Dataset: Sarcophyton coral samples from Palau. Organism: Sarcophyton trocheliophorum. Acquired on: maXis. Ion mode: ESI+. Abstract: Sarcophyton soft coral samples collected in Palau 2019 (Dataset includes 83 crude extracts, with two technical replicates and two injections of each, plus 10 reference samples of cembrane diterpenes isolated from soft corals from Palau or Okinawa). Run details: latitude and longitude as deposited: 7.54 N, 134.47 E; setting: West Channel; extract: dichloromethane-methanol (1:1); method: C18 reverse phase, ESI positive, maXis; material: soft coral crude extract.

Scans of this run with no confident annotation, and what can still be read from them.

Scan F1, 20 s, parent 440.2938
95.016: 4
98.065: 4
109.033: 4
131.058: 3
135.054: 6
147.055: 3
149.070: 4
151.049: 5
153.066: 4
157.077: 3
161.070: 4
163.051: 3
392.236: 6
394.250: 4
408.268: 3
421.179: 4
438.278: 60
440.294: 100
Small ions: 161.070 C9H9N2O+, 153.066 C7H9N2O2+.

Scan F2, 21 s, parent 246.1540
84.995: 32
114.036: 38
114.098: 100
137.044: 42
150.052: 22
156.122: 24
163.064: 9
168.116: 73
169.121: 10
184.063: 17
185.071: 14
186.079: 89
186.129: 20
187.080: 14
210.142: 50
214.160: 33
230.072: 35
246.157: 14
No confident match or formula.

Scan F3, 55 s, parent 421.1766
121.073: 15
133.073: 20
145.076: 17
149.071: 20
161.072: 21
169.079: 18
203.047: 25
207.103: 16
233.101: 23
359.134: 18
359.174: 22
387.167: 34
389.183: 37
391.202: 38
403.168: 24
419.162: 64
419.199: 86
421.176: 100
Tentative composition C24H25N2O5+.
